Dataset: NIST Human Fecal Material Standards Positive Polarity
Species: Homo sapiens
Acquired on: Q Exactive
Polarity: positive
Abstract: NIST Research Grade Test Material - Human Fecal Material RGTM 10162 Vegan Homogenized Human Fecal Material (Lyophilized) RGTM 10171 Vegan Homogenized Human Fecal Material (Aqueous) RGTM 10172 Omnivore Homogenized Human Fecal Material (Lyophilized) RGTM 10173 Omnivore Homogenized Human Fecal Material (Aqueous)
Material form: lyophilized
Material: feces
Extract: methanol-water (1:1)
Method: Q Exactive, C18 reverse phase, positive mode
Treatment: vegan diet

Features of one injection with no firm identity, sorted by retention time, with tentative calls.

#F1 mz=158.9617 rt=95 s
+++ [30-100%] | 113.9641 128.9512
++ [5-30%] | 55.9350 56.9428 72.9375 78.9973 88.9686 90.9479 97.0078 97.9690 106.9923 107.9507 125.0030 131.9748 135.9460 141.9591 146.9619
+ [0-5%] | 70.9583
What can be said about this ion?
Reads as inorganic or metal-containing ion. (p = 0.80)

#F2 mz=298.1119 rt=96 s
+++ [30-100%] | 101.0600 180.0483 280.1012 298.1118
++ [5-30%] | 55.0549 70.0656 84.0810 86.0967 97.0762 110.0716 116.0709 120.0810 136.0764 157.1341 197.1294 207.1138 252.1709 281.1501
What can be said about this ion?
Tentative composition C14H20NO4S+. A better scan would help confirm this. (p = 0.67).
Peak assignments: 298.1118: C14H20NO4S+ precursor | 280.1012: C14H18NO3S+ | 180.0483: C9H10NOS+ | 136.0764: C8H10NO+ | 120.0810: C8H10N+ | 116.0709: C5H10NO2+ | 101.0600: C5H9O2+ | 86.0967: C5H12N+ | 84.0810: C5H10N+ | 70.0656: C4H8N+ | 55.0549: C4H7+

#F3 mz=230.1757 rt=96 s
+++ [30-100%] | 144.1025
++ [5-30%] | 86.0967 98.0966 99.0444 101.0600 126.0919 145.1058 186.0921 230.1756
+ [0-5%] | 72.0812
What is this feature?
C12H24NO3+; most likely C12H23NO3 as [M+H]+. No structure assigned. (p = 0.74).
Peak assignments: 230.1756: C12H24NO3+ precursor | 144.1025: C7H14NO2+ | 126.0919: C7H12NO+ | 101.0600: C5H9O2+ | 99.0444: C5H7O2+ | 98.0966: C6H12N+ | 86.0967: C5H12N+ | 72.0812: C4H10N+

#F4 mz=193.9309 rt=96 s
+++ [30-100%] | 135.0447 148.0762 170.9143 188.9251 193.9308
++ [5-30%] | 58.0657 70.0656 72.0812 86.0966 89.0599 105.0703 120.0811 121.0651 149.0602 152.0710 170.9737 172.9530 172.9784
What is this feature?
Reads as inorganic or metal-containing ion. A better scan would help confirm this. (p = 0.78)

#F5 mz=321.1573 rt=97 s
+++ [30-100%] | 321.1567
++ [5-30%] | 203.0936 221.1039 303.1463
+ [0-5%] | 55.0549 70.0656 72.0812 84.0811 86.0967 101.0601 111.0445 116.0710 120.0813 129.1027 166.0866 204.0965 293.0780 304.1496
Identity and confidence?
Precursor loses H2O to 303.1463. By mass alone: 129.1027 C6H13N2O+, 120.0813 C8H10N+, 116.0710 C5H10NO2+, 111.0445 C6H7O2+, 101.0601 C5H9O2+, 86.0967 C5H12N+, 84.0811 C5H10N+, 72.0812 C4H10N+, 70.0656 C4H8N+, 55.0549 C4H7+. Formula candidates: C15H21N4O4+ (score 0.43, explains 79%).

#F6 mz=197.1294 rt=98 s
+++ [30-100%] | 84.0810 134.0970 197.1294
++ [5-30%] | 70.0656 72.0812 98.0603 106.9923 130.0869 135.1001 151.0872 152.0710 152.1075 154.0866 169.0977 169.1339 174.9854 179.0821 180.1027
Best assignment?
Tentative composition C10H17N2O2+. (p = 0.90).
Candidates, with the chance of each: 0.43 alpha-Amino-1H-pyrrole-1-hexanoic acid, NC(CCCCn1cccc1)C(=O)O as [M+H]+ | 0.05 Amyclenomycin, NC1C=CC(CCC(N)C(=O)O)C=C1 as [M+H]+ | 0.03 N-Methylphenylalanine, CNC(Cc1ccccc1)C(=O)O as [M+NH4]+ | 0.49 not listed
Peak assignments: 197.1294: C10H17N2O2+ precursor | 180.1027: C10H14NO2+ | 169.1339: C9H17N2O+ | 169.0977: C8H13N2O2+ | 154.0866: C8H12NO2+ | 152.1075: C9H14NO+ | 152.0710: C8H10NO2+ | 151.0872: C8H11N2O+ | 134.0970: C9H12N+ | 130.0869: C6H12NO2+ | 98.0603: C5H8NO+ | 84.0810: C5H10N+ | 72.0812: C4H10N+ | 70.0656: C4H8N+

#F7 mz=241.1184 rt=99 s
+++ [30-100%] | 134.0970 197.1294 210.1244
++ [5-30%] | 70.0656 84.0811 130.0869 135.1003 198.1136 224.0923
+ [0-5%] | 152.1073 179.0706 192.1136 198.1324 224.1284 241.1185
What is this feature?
Tentative composition C11H17N2O4+. (p = 0.82).
Peak assignments: 241.1185: C11H17N2O4+ precursor | 224.0923: C11H14NO4+ | 198.1136: C10H16NO3+ | 197.1294: C10H17N2O2+ | 179.0706: C10H11O3+ | 152.1073: C9H14NO+ | 134.0970: C9H12N+ | 130.0869: C6H12NO2+ | 84.0811: C5H10N+ | 70.0656: C4H8N+

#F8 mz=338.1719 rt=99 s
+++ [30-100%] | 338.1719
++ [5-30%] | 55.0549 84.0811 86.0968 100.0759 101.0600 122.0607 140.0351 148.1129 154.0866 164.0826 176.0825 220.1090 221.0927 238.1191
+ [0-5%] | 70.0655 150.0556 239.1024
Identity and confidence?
Tentative composition C16H24N3O5+. (p = 0.53).
Peak assignments: 338.1719: C16H24N3O5+ precursor | 239.1024: C11H15N2O4+ | 238.1191: C11H16N3O3+ | 221.0927: C11H13N2O3+ | 220.1090: C11H14N3O2+ | 176.0825: C9H10N3O+ | 164.0826: C8H10N3O+ | 154.0866: C8H12NO2+ | 150.0556: C8H8NO2+ | 148.1129: C10H14N+ | 140.0351: C6H6NO3+ | 122.0607: C7H8NO+ | 101.0600: C5H9O2+ | 100.0759: C5H10NO+ | 86.0968: C5H12N+ | 84.0811: C5H10N+ | 70.0655: C4H8N+ | 55.0549: C4H7+
